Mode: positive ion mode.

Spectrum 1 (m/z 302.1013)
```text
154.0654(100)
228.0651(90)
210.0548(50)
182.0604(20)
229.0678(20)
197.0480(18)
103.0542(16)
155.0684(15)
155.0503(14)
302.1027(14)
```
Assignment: C16H16NO5+; most likely C16H15NO5 as [M+H]+. No structure assigned. Estimated probability 0.88. Observed at 257 s.
Chance of each structure for C16H15NO5 [M+H]+: O=C(OCC(O)CO)c1c(O)ccc2c1[nH]c1ccccc12 (in silico): 7%; CCOC(=O)CC=Cc1ccc2[nH]cc(C(=O)O)c(=O)c2c1: 5%; CCOC(=O)CC=Cc1ccc2c(=O)c(C(=O)O)c[nH]c2c1: 5%; none of these: 83%
Fragment ions: 103.0542: C8H7+; 154.0654: C11H8N+; 182.0604: C12H8NO+; 197.0480: C12H7NO2+•; 210.0548: C13H8NO2+ (loss of C3H8O3); 228.0651: C13H10NO3+ (loss of C3H6O2); 302.1027: precursor

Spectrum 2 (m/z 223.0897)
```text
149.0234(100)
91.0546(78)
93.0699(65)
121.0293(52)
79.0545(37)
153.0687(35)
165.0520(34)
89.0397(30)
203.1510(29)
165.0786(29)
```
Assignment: Small ions: 93.0699 C7H9+, 91.0546 C7H7+, 79.0545 C6H7+. Commonly read as 91.0546 (benzyl or tropylium), though other structures fit. Observed at 262 s.

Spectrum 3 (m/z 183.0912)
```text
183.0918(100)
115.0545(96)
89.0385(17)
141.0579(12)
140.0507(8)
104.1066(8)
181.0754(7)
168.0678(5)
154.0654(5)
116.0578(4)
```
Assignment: [M+H]+ of C12H10N2, probably Harman, Cc1nccc2c1[nH]c1ccccc12. Likely class: Harmala alkaloids. Estimated probability 0.78. Observed at 265 s.
Chance of each structure for C12H10N2 [M+H]+: Harman, Cc1nccc2c1[nH]c1ccccc12: 78%; none of these: 22%
Fragment ions: 89.0385: C7H5+ (loss of C5H6N2); 115.0545: C9H7+ (loss of C3H4N2); 141.0579: C10H7N+•; 154.0654: C11H8N+ (loss of CH3N); 183.0918: precursor

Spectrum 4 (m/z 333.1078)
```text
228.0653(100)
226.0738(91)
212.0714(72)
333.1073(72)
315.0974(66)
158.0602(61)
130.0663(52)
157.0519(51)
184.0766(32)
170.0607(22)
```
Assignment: Precursor loses H2O to 315.0974. Observed at 267 s.

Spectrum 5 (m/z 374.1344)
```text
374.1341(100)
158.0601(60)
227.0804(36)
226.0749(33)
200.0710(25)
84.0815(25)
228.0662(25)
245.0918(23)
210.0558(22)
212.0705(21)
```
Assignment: C18H20N3O6+; most likely C18H19N3O6 as [M+H]+. No structure assigned. Likely class: Carboxylic acids and derivatives. Estimated probability 0.75. Observed at 274 s.
Fragment ions: 84.0815: C5H10N+; 158.0601: C10H8NO+; 200.0710: C12H10NO2+; 210.0558: C13H8NO2+; 212.0705: C13H10NO2+; 228.0662: C13H10NO3+; 245.0918: C13H13N2O3+; 374.1341: precursor

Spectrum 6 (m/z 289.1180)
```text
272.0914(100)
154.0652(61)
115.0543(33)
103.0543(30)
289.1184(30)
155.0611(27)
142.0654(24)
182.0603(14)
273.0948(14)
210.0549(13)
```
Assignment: Tentatively Penipyridone D, NC(=O)c1cn(CCO)c(C(O)c2ccccc2)cc1=O or a related isomer (C15H16N2O4, [M+H]+). Likely class: Pyridines and derivatives. Estimated probability 0.52. Observed at 275 s.
Chance of each structure for C15H16N2O4 [M+H]+: Penipyridone D, NC(=O)c1cn(CCO)c(C(O)c2ccccc2)cc1=O: 40%; NC(=O)c1cnc(C(O)c2ccccc2)cc1OCCO: 5%; none of these: 55%
Fragment ions: 103.0543: C8H7+; 115.0543: C9H7+; 142.0654: C10H8N+; 154.0652: C11H8N+; 155.0611: C10H7N2+; 182.0603: C12H8NO+; 210.0549: C13H8NO2+ (loss of C2H9NO2); 272.0914: C15H14NO4+ (loss of NH3); 289.1184: precursor

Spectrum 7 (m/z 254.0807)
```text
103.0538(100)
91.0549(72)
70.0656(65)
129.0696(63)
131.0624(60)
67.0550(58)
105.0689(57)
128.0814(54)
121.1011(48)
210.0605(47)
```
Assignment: Ion formula probably C15H12NO3+. Observed at 275 s.

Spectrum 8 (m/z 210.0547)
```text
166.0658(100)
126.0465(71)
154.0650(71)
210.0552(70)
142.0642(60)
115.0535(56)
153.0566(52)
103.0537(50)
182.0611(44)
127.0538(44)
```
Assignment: Composition C13H8NO2+; not identified further. Observed at 276 s.

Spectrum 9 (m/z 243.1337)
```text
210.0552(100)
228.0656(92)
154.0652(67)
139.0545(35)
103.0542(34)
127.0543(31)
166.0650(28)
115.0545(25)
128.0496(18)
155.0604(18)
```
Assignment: Composition C11H19N2O4+; not identified further. A better scan would help confirm this. Much of the strong signal is not assigned to this ion. Observed at 278 s.

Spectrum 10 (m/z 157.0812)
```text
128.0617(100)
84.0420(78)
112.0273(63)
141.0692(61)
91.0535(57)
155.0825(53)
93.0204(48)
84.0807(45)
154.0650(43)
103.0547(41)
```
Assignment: Small ions: 84.0807 C5H10N+. Commonly read as 84.0807 (lysine or pipecolate immonium), though other structures fit. Observed at 282 s.

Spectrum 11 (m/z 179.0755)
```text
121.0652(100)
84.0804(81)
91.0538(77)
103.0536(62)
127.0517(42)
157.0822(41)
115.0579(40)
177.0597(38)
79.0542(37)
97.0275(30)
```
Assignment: Small ions: 103.0536 C8H7+. Observed at 284 s.

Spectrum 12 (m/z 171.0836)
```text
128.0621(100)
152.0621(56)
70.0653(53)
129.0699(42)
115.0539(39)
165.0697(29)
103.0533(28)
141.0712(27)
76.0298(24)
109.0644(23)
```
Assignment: Not annotated. Observed at 285 s.

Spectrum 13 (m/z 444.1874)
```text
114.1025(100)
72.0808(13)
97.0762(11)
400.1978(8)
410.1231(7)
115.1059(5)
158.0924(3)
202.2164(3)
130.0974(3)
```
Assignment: Candidate ion formulas, none certain: C21H26N5O6+, score 0.27. Small ions: 114.1025 C5H12N3+, 97.0762 C5H9N2+, 72.0808 C4H10N+. Observed at 287 s.

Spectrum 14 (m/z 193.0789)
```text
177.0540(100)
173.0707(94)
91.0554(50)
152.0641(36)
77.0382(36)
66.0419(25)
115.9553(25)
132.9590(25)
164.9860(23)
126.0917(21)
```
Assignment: Small ions: 77.0382 C6H5+. Observed at 289 s.

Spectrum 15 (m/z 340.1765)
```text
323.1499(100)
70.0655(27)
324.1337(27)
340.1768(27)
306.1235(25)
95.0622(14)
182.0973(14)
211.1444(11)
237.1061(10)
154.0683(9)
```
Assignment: Ion formula probably C18H22N5O2+. Estimated probability 0.58. Observed at 289 s.
Fragment ions: 70.0655: C4H8N+; 182.0973: C13H12N+; 323.1499: C18H19N4O2+ (loss of NH3); 340.1768: precursor

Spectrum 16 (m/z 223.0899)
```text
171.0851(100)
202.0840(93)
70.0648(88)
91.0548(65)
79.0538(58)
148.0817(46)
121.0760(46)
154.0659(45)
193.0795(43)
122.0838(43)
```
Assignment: Precursor loses CH2O to 193.0795. Small ions: 121.0760 C7H9N2+, 91.0548 C7H7+, 79.0538 C6H7+, 70.0648 C4H8N+. Commonly read as 91.0548 (benzyl or tropylium), 70.0648 (proline immonium), though other structures fit. Observed at 291 s.

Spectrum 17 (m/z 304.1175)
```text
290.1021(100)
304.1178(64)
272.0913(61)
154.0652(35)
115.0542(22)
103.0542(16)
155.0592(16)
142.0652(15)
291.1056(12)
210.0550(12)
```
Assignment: C16H18NO5+; most likely C16H17NO5 as [M+H]+. No structure assigned. Estimated probability 0.77. Observed at 293 s.
Chance of each structure for C16H17NO5 [M+H]+: COC(=O)c1cn(CCO)c(C(O)c2ccccc2)cc1=O (in silico): 12%; none of these: 88%
Fragment ions: 103.0542: C8H7+; 115.0542: C9H7+; 142.0652: C10H8N+; 154.0652: C11H8N+; 210.0550: C13H8NO2+ (loss of C3H10O3); 272.0913: C15H14NO4+ (loss of CH4O); 290.1021: C15H16NO5+ (loss of CH2); 304.1178: precursor

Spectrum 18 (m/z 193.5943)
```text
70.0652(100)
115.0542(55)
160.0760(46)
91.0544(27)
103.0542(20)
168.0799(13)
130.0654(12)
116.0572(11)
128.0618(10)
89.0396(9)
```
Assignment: No confident match or formula. Observed at 294 s.

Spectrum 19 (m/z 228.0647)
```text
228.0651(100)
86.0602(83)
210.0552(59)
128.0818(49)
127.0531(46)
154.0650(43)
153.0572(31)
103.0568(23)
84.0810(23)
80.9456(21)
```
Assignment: Composition C13H10NO3+; not identified further. Observed at 294 s.

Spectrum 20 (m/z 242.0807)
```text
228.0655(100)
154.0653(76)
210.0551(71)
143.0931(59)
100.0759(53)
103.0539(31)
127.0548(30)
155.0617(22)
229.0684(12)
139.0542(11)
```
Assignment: C14H12NO3+; most likely C14H11NO3 as [M+H]+. No structure assigned. Estimated probability 0.77. Observed at 295 s.
Fragment ions: 103.0539: C8H7+; 127.0548: C10H7+; 139.0542: C11H7+; 154.0653: C11H8N+ (loss of C3H4O3); 210.0551: C13H8NO2+ (loss of CH4O); 228.0655: C13H10NO3+ (loss of CH2)

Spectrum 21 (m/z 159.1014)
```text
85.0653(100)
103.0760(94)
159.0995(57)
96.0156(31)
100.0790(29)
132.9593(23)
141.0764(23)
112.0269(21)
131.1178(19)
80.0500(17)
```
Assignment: Small ions: 103.0760 C5H11O2+, 85.0653 C5H9O+, 80.0500 C5H6N+. Observed at 299 s.

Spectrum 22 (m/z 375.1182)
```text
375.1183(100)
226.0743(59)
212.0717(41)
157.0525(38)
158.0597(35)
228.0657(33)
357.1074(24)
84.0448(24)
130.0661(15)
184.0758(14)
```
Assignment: Precursor loses H2O to 357.1074. Small ions: 84.0448 C4H6NO+. Commonly read as 84.0448 (glutamate or glutamine fragment), though other structures fit. Observed at 301 s.

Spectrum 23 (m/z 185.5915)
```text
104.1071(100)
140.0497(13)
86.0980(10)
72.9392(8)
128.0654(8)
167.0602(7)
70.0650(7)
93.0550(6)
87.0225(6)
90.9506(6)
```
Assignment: No annotation. Observed at 304 s.

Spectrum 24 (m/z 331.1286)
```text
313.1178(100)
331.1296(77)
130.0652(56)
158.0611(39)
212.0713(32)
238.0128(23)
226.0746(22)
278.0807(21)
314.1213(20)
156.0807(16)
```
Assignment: Precursor loses H2O to 313.1178. Small ions: 156.0807 C11H10N+, 130.0652 C9H8N+. Commonly read as 130.0652 (indole methylene), though other structures fit. Observed at 304 s.

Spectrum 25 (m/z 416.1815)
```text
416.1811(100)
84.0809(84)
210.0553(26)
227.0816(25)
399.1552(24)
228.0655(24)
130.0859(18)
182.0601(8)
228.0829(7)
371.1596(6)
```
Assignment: Ion formula probably C21H26N3O6+. Estimated probability 0.67. Observed at 306 s.
Fragment ions: 84.0809: C5H10N+; 130.0859: C6H12NO2+; 182.0601: C12H8NO+; 210.0553: C13H8NO2+; 227.0816: C13H11N2O2+; 228.0655: C13H10NO3+; 371.1596: C20H23N2O5+ (loss of CH3NO); 399.1552: C21H23N2O6+ (loss of NH3); 416.1811: precursor

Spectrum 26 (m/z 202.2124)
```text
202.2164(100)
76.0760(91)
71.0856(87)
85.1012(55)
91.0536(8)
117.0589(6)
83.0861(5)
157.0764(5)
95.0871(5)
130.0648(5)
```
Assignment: No confident match or formula. Observed at 307 s.

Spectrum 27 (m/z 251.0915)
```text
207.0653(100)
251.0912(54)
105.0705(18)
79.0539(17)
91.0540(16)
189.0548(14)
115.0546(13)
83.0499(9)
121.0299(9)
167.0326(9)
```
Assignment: Ion formula probably C13H15O5+. Estimated probability 0.83. Observed at 310 s.
Fragment ions: 79.0539: C6H7+; 83.0499: C5H7O+; 91.0540: C7H7+; 105.0705: C8H9+; 115.0546: C9H7+; 189.0548: C11H9O3+ (loss of C2H6O2); 207.0653: C11H11O4+ (loss of C2H4O); 251.0912: precursor

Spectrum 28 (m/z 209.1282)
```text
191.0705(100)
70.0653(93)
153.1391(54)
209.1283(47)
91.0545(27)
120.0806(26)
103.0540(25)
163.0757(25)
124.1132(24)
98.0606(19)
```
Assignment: Ion formula probably C11H17N2O2+. Estimated probability 0.86. Observed at 314 s.
Fragment ions: 70.0653: C4H8N+; 91.0545: C7H7+; 98.0606: C5H8NO+; 103.0540: C8H7+; 120.0806: C8H10N+ (loss of C3H7NO2); 153.1391: C9H17N2+ (loss of C2O2); 163.0757: C10H11O2+ (loss of CH6N2); 209.1283: precursor

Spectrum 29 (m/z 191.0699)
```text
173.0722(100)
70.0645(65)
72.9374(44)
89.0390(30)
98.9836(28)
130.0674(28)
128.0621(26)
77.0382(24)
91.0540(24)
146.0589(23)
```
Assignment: Small ions: 91.0540 C7H7+, 89.0390 C7H5+, 77.0382 C6H5+, 70.0645 C4H8N+. Commonly read as 91.0540 (benzyl or tropylium), 70.0645 (proline immonium), though other structures fit. Observed at 316 s.

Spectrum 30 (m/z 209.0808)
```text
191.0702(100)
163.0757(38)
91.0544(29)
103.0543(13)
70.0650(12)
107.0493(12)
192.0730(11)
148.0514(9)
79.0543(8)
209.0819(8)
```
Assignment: Precursor loses H2O to 191.0702, CH2O2 to 163.0757. Small ions: 107.0493 C7H7O+, 103.0543 C8H7+, 91.0544 C7H7+, 79.0543 C6H7+, 70.0650 C4H8N+. Commonly read as 91.0544 (benzyl or tropylium), though other structures fit. Observed at 320 s.

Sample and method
Organism: Talaromyces amestolkiae
Acquired on: impact II
Preparation in this study: Fungal extracts analyzed on a Bruker Impact II QTOF mass spectrometer.
Material: fungal extract
Title: Set of Amazonian fungal strains part 3
